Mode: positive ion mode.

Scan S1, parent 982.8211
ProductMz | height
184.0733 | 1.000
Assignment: C58H113NO8P+; most likely C58H112NO8P as [M+H]+. No structure assigned. Likely class: Glycerophospholipids. Confidence 0.80.
Annotated peaks: 184.0733 C5H15NO4P+

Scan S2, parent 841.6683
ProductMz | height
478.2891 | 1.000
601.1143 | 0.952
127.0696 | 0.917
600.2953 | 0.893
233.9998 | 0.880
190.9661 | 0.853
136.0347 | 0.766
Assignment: The ion is C51H94KO6+. Another ion of the same compound would help confirm this. Some main peaks are unassigned, so the spectrum may be mixed.

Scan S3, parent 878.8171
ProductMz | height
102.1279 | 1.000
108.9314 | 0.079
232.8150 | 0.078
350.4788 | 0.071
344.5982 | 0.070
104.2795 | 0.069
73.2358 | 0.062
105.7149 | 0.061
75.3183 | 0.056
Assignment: The ion is C55H108NO6+. Confidence 0.95.

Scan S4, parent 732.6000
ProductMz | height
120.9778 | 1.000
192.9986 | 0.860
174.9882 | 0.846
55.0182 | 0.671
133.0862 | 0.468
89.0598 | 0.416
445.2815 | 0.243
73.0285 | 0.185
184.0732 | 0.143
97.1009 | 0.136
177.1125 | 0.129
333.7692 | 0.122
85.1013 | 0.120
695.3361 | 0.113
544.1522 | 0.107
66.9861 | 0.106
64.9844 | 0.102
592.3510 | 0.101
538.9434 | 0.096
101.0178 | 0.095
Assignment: Best ion formula, uncertain: C42H86NO4S2+. Confidence 0.53.
Annotated peaks: 55.0182 C3H3O+ | 73.0285 C3H5O2+ | 85.1013 C6H13+ | 97.1009 C7H13+ | 120.9778 C3H5OS2+ | 174.9882 C6H7O2S2+ | 184.0732 C9H12O4+• | 192.9986 C6H9O3S2+
Possible structures for C42H82O4S2 [M+NH4]+ (probability): CCCCCCCCCCCCCCCCCCOC(=O)CCSSCCC(=O)OCCCCCCCCCCCCCCCCCC, p=24% | CCCCCCCCC(CCCCCCCC)COC(=O)CCSSCCC(=O)OCC(CCCCCCCC)CCCCCCCC, p=11% | CC(C)CCCCCCCCCCCCCCCOC(=O)CCSSCCC(=O)OCCCCCCCCCCCCCCCC(C)C (in silico), p=3% | other, p=62%

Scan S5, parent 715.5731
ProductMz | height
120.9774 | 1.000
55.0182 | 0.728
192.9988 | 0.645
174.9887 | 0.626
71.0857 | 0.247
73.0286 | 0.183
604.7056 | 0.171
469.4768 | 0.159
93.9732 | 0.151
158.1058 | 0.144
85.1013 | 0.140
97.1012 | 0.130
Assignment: Low-mass fragments fit 97.1012 C7H13+, 85.1013 C6H13+, 73.0286 C3H5O2+, 71.0857 C5H11+, 55.0182 C3H3O+.

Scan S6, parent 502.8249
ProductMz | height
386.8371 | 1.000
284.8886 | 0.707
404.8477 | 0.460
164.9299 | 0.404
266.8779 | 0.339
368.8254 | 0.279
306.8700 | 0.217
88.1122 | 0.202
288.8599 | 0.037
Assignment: Likely inorganic or metal-containing ion. Confidence 0.80.

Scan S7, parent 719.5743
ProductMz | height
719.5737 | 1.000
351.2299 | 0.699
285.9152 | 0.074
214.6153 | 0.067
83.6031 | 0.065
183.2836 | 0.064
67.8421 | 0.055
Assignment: Likely the lipid CE 22:6 (C49H76O2, [M+Na]+). Another ion of the same compound would help confirm this. Confidence 0.78.
Annotated peaks: 351.2299 C22H32NaO2+ | 719.5737 C49H76NaO2+ (precursor)

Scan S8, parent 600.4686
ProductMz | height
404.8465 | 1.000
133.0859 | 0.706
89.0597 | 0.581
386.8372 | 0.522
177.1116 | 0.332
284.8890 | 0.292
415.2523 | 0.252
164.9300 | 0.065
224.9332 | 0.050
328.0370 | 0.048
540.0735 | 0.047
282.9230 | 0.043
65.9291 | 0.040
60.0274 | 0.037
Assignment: Likely Polidocanol, CCCCCCCCCCCCOCCOCCOCCOCCOCCOCCOCCOCCOCCO or a close isomer (C30H62O10, [M+NH4]+). Likely class: Organooxygen compounds. Confidence 0.88.
Annotated peaks: 89.0597 C4H9O2+ | 133.0859 C6H13O3+ | 177.1116 C8H17O4+ | 415.2523 C18H39O10+ (C12H27N lost)
Possible structures for C30H62O10 [M+NH4]+ (probability): Polidocanol, CCCCCCCCCCCCOCCOCCOCCOCCOCCOCCOCCOCCOCCO, p=88% | other, p=12%

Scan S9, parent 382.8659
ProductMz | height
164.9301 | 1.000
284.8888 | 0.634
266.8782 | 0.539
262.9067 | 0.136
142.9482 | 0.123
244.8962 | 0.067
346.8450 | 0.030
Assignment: Likely inorganic or metal-containing ion. Confidence 0.80.

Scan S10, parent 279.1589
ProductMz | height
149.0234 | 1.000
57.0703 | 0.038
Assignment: [M+H]+ of C16H22O4; a weak lead is Dibutyl phthalate, CCCCOC(=O)c1ccccc1C(=O)OCCCC or something close to it. Likely class: Benzene and substituted derivatives. Confidence 0.52.
Annotated peaks: 149.0234 C8H5O3+ (C8H18O lost)
Possible structures for C16H22O4 [M+H]+ (probability): Dibutyl phthalate, CCCCOC(=O)c1ccccc1C(=O)OCCCC, p=41% | Octyl hydrogen phthalate, CCCCCCCCOC(=O)c1ccccc1C(=O)O, p=7% | Butyl isobutyl phthalate, CCCCOC(=O)c1ccccc1C(=O)OCC(C)C, p=7% | Diisobutyl phthalate, CC(C)COC(=O)c1ccccc1C(=O)OCC(C)C, p=4% | other, p=41%

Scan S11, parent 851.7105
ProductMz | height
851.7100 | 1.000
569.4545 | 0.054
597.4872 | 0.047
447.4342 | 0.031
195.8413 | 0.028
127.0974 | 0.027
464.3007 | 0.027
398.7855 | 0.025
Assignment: Best ion formula, uncertain: C53H96NaO6+.

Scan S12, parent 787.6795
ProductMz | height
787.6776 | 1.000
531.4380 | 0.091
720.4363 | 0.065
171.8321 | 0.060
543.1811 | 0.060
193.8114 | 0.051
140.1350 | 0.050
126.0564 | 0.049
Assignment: Best ion formula, uncertain: C48H92NaO6+.

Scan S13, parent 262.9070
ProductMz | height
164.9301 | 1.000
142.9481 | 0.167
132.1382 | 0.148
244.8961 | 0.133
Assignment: Likely inorganic or metal-containing ion. Confidence 0.80.

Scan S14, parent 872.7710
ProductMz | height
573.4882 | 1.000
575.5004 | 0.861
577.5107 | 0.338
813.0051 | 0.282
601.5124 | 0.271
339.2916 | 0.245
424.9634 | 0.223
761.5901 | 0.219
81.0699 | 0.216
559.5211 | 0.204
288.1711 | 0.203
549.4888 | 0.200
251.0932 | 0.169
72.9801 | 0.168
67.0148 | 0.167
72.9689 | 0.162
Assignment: The ion is C55H102NO6+.

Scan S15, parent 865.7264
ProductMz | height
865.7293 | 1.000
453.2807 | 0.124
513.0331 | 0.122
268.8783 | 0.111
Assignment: The ion is C54H98NaO6+. Another ion of the same compound would help confirm this.

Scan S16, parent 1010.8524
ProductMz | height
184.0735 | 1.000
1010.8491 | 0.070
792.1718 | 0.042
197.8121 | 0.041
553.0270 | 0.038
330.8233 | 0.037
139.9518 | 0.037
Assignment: Best ion formula, uncertain: C60H117NO8P+. Likely class: Glycerophospholipids. Confidence 0.81.
Annotated peaks: 184.0735 C5H15NO4P+ | 1010.8491 C60H117NO8P+ (precursor)

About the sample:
Species: Homo sapiens
Acquired on: Thermo Q Exactive Orbitrap
Study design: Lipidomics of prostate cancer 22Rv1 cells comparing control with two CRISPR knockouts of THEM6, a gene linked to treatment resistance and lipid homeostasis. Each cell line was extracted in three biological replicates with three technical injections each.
Strain: 22Rv1
Genotype: THEM6 knockout 1 (CRISPR)
Material: prostate cancer cells
Extract: butanol-methanol 1:1
This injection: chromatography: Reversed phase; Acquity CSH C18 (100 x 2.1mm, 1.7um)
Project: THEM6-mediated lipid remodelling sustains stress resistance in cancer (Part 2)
